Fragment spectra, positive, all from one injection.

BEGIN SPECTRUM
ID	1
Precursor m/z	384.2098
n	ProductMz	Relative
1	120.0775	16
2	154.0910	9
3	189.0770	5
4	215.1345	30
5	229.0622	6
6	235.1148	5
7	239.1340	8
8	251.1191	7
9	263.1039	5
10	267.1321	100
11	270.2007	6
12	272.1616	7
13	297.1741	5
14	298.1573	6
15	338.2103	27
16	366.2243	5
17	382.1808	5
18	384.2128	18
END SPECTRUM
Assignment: Likely formula C18H29N3O6 ([M+H]+, ion C18H30N3O6+). This scan alone may not settle the call. RT 3.6 min.
Annotated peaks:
  120.0775 C3H10N3O2+
  189.0770 C8H13O5+
  235.1148 C10H19O6+
  251.1191 C16H15N2O+
  267.1321 C13H19N2O4+
  298.1573 C17H20N3O2+ (CH10O4 lost)
  338.2103 C17H28N3O4+ (CH2O2 lost)
  384.2128 C18H30N3O6+ (precursor)

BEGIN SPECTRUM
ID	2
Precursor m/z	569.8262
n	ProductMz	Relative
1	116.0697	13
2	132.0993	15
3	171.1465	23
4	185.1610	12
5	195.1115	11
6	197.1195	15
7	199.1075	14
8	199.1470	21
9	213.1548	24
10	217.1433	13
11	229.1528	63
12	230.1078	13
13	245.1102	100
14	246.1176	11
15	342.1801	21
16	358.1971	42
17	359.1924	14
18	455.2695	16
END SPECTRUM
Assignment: By mass alone: 116.0697 C5H10NO2+. No formula scored well. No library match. RT 3.7 min.

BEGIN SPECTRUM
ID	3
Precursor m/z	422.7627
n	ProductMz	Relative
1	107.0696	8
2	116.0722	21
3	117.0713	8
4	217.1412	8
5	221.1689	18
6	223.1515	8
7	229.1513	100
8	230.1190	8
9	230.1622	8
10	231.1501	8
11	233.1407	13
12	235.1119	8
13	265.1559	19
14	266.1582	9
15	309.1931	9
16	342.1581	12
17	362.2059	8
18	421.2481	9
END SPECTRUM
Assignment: By mass alone: 116.0722 C5H10NO2+, 107.0696 C4H11O3+. No formula scored well. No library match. RT 3.7 min.

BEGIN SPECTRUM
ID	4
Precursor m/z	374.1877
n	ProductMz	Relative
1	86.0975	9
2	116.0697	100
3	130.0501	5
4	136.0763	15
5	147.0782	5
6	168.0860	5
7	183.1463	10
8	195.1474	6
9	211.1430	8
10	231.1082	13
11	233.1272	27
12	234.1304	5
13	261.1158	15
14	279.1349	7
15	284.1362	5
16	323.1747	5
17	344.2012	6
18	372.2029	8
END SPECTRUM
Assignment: By mass alone: 116.0697 C5H10NO2+, 86.0975 C5H12N+. No formula scored well. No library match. RT 3.7 min.

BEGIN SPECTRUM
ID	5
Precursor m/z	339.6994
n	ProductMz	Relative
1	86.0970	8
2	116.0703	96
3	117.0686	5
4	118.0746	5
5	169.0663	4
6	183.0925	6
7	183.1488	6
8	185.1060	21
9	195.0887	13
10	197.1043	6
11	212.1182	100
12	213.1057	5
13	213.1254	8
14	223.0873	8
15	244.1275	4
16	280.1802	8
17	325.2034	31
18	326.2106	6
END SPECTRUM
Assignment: By mass alone: 116.0703 C5H10NO2+, 86.0970 C5H12N+. No formula scored well. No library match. RT 3.7 min.

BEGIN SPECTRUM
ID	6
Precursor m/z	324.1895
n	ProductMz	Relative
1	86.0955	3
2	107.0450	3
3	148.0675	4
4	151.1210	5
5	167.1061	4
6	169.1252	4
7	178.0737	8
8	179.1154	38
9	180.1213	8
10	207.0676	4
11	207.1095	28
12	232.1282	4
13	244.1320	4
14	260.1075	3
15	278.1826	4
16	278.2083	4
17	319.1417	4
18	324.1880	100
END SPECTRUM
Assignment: Ion formula probably C16H26N3O4+. This scan alone may not settle the call. RT 3.7 min.
Annotated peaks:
  86.0955 C5H12N+
  107.0450 C2H7N2O3+
  151.1210 C9H15N2+
  167.1061 C10H15O2+
  232.1282 C9H18N3O4+ (C7H8 lost)
  244.1320 C15H18NO2+ (CH8N2O2 lost)
  278.1826 C15H24N3O2+ (CH2O2 lost)
  324.1880 C16H26N3O4+ (precursor)

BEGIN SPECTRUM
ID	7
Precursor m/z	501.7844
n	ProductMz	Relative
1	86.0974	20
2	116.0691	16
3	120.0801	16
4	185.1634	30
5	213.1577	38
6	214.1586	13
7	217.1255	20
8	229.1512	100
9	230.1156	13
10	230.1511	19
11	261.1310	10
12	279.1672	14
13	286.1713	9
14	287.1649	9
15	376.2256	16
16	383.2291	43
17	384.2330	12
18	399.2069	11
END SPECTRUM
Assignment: By mass alone: 116.0691 C5H10NO2+, 86.0974 C5H12N+. Commonly read as 86.0974 (leucine or isoleucine immonium), though other structures fit. No formula scored well. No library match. RT 3.7 min.

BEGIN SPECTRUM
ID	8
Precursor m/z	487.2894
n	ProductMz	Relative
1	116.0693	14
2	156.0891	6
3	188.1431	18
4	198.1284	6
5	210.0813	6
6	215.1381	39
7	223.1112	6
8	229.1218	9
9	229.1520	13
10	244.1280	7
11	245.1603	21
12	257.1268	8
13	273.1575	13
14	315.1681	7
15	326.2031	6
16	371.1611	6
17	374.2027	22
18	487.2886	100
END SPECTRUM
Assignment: Likely formula C26H38N4O5 ([M+H]+, ion C26H39N4O5+). This scan alone may not settle the call. RT 3.8 min.
Annotated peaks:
  116.0693 C5H10NO2+
  188.1431 C13H18N+
  198.1284 C14H16N+
  215.1381 C10H19N2O3+
  223.1112 C16H15O+
  229.1218 C15H17O2+
  229.1520 C11H21N2O3+
  244.1280 C10H18N3O4+
  245.1603 C10H21N4O3+
  371.1611 C20H23N2O5+
  374.2027 C20H28N3O4+
  487.2886 C26H39N4O5+ (precursor)

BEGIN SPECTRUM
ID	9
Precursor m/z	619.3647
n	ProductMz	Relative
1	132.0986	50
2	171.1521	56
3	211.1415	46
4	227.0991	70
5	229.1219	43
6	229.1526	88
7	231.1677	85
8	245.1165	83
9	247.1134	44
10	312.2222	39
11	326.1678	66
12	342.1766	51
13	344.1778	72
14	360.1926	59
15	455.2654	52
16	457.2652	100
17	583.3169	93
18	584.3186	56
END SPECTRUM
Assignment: No formula scored well. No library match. RT 3.8 min.

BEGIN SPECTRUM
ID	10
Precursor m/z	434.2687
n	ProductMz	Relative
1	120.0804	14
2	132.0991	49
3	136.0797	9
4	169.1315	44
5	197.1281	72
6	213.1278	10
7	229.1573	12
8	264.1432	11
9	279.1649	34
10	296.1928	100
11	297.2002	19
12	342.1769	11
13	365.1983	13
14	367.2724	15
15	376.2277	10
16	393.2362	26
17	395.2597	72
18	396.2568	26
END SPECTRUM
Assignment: No formula scored well. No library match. RT 3.9 min.

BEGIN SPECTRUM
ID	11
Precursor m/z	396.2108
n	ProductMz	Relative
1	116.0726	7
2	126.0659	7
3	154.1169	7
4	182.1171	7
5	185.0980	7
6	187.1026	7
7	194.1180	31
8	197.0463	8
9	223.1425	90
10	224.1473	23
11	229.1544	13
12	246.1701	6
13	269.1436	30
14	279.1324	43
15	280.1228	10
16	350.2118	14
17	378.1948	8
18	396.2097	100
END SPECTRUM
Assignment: Likely formula C19H29N3O6 ([M+H]+, ion C19H30N3O6+). This scan alone may not settle the call. RT 3.9 min.
Annotated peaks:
  126.0659 C5H8N3O+
  182.1171 C10H16NO2+
  185.0980 C13H13O+
  194.1180 C11H16NO2+
  223.1425 C12H19N2O2+
  229.1544 C11H21N2O3+
  246.1701 C12H24NO4+
  279.1324 C14H19N2O4+
  396.2097 C19H30N3O6+ (precursor)

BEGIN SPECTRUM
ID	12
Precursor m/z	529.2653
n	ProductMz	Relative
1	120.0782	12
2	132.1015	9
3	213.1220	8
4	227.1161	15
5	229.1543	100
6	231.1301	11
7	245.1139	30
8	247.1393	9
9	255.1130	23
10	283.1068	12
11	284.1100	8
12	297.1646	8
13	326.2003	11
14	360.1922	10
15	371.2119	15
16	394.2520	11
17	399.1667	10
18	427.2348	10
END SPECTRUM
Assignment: Ion formula probably C27H37N4O7+. This ion alone may not settle the call. RT 3.9 min.
Annotated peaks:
  132.1015 C6H14NO2+
  213.1220 C10H17N2O3+
  229.1543 C11H21N2O3+
  245.1139 C10H17N2O5+
  247.1393 C9H19N4O4+
  255.1130 C15H15N2O2+
  283.1068 C16H15N2O3+
  284.1100 C13H18NO6+
  297.1646 C11H25N2O7+
  371.2119 C25H27N2O+
  394.2520 C24H32N3O2+
  427.2348 C23H31N4O4+

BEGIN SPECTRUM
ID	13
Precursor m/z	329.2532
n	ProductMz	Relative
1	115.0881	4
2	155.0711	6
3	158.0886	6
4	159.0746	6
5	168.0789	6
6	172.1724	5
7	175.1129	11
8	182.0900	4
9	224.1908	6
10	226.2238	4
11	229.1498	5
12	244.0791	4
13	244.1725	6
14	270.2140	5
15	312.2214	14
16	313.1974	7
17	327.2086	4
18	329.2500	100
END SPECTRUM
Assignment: Composition C16H33N4O3+; not identified further. This scan alone may not settle the call. RT 3.9 min.

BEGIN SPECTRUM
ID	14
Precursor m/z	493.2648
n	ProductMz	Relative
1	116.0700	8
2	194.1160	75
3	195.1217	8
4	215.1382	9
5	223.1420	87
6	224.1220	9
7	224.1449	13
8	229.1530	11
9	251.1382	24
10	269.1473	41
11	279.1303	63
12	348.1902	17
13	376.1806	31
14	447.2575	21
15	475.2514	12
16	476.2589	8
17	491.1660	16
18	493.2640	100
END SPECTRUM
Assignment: Likely formula C24H36N4O7 ([M+H]+, ion C24H37N4O7+). RT 4.0 min.
Annotated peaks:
  116.0700 C5H10NO2+
  194.1160 C11H16NO2+
  215.1382 C10H19N2O3+
  224.1220 C7H18N3O5+
  229.1530 C11H21N2O3+
  251.1382 C13H19N2O3+
  348.1902 C18H26N3O4+
  447.2575 C23H35N4O5+ (CH2O2 lost)
  475.2514 C24H35N4O6+ (H2O lost)
  493.2640 C24H37N4O7+ (precursor)

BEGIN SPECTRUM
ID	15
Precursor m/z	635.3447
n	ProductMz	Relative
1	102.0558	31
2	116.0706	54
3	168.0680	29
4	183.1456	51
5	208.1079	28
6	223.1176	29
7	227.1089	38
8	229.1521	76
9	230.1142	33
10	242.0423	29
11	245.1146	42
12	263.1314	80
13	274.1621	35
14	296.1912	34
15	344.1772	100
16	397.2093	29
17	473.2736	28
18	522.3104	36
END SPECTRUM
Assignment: By mass alone: 116.0706 C5H10NO2+, 102.0558 C4H8NO2+. No formula scored well. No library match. RT 4.0 min.

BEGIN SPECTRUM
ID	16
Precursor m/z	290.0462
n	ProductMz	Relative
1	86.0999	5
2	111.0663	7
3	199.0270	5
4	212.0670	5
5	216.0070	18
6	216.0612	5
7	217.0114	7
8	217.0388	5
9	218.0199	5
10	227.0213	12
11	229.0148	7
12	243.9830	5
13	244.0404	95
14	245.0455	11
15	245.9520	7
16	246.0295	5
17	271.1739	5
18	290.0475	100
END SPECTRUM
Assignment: Likely formula C14H11NO4S ([M+H]+, ion C14H12NO4S+). This scan alone may not settle the call. RT 4.0 min.
Annotated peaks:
  244.0404 C13H10NO2S+ (CH2O2 lost)
  290.0475 C14H12NO4S+ (precursor)

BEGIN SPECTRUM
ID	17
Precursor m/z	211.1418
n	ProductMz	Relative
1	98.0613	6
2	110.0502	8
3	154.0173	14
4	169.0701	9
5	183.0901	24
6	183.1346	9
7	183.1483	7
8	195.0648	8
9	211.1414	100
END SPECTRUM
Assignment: Ion formula probably C11H19N2O2+. This scan alone may not settle the call. RT 4.1 min.

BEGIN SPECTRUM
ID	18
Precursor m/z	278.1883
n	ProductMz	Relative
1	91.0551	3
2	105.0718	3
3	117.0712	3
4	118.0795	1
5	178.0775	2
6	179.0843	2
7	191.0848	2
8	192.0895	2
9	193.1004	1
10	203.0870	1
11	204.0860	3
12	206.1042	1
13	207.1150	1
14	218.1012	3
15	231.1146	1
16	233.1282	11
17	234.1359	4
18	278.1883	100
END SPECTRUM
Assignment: Composition C20H24N+; not identified further. RT 4.1 min.

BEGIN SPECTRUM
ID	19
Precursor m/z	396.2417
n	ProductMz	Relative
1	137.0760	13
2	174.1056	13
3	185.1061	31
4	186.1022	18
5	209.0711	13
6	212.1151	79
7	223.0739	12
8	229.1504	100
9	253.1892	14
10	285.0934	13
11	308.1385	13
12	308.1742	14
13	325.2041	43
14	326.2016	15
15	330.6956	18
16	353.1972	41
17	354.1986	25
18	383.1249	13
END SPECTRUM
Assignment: Losses from the precursor: C3H6 to 354.1986. No formula scored well. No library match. RT 4.1 min.

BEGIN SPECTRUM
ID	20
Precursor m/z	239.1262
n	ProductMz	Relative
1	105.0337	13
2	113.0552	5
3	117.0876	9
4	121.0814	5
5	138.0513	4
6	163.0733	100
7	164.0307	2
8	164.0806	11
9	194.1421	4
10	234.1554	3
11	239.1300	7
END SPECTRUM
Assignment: Likely formula C13H18O4 ([M+H]+, ion C13H19O4+). Class: Benzene and substituted derivatives. This scan alone may not settle the call. RT 4.1 min.
Possible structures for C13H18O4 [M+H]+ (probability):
  1-(2-hydroxypropoxy)propan-2-yl benzoate, CC(O)COCC(C)OC(=O)c1ccccc1 (0.17)
  1-(1-hydroxypropan-2-yloxy)propan-2-yl benzoate, CC(CO)OCC(C)OC(=O)c1ccccc1 (0.08)
  2-(2-hydroxypropoxy)propyl benzoate, CC(O)COC(C)COC(=O)c1ccccc1 (0.08)
  3-(3-hydroxypropoxy)propyl benzoate, O=C(OCCCOCCCO)c1ccccc1 (0.05)
  2-(1-hydroxypropan-2-yloxy)propyl benzoate, CC(CO)OC(C)COC(=O)c1ccccc1 (0.04)
  none of these (0.58)
Annotated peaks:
  105.0337 C7H5O+
  163.0733 C10H11O2+ (C3H8O2 lost)
  239.1300 C13H19O4+ (precursor)

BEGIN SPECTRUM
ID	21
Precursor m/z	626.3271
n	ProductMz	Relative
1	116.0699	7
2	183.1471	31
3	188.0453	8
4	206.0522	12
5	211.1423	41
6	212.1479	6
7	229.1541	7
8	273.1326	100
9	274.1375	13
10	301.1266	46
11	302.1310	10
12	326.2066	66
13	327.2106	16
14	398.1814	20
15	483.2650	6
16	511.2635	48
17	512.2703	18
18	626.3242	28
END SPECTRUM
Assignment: Likely formula C31H43N7O7 ([M+H]+, ion C31H44N7O7+). RT 4.1 min.
Annotated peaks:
  116.0699 C5H10NO2+
  188.0453 C9H6N3O2+
  229.1541 C11H21N2O3+
  626.3242 C31H44N7O7+ (precursor)

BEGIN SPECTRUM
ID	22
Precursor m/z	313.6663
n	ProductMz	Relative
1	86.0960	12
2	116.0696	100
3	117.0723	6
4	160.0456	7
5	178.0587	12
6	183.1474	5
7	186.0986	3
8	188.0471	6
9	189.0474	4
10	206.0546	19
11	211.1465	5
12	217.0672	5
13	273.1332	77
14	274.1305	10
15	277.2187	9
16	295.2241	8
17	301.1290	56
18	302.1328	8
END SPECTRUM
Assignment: By mass alone: 86.0960 C5H12N+. No formula scored well. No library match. RT 4.1 min.

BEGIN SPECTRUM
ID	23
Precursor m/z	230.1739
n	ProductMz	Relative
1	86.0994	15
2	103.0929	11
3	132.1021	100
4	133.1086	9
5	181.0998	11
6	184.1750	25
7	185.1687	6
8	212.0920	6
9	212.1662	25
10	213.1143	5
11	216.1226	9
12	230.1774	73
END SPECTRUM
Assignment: Likely formula C12H23NO3 ([M+H]+, ion C12H24NO3+). Class: Carboxylic acids and derivatives. This scan alone may not settle the call. RT 4.2 min.
Annotated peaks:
  132.1021 C6H14NO2+ (C6H10O lost)
  212.1662 C12H22NO2+ (H2O lost)
  230.1774 C12H24NO3+ (precursor)

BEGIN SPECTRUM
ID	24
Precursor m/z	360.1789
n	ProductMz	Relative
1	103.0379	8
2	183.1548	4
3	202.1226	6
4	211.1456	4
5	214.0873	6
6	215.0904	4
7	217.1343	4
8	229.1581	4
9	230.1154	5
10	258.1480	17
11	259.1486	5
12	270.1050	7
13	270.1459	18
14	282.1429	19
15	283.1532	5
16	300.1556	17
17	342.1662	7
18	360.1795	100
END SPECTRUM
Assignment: Ion formula probably C20H26NO5+. RT 4.2 min.
Possible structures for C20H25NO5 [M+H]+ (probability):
  COc1cc2c(cc1OC)C13CCCCC1CC(=O)N3CC2OC(C)=O (0.06)
  CCC(C)C=C(C)C=Cc1cc2c(cn1)C(=O)C(C)(O)C2(O)C(=O)OC (0.05)
  none of these (0.89)
Annotated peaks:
  103.0379 C4H7O3+
  202.1226 C13H16NO+
  211.1456 C16H19+
  214.0873 C13H12NO2+
  215.0904 C10H15O5+
  229.1581 C16H21O+
  230.1154 C14H16NO2+
  258.1480 C16H20NO2+
  283.1532 C15H23O5+ (C5H3N lost)
  300.1556 C18H22NO3+ (C2H4O2 lost)
  342.1662 C20H24NO4+ (H2O lost)
  360.1795 C20H26NO5+ (precursor)

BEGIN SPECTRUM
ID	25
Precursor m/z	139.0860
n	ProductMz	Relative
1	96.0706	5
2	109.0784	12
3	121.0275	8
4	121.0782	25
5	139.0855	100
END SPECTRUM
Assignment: Composition C7H11N2O+; not identified further. This scan alone may not settle the call. RT 4.2 min.

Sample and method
Source: Staphylococcus capitis
MS platform: maXis
Preparation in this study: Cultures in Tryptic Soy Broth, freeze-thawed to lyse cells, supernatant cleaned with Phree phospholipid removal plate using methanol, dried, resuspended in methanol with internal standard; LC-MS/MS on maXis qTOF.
This injection: extract: methanol; medium: Tryptic Soy Broth; material: bacterial culture supernatant extract; setting: healthy human skin isolate
Study: Staphylococcus healthy skin isolates
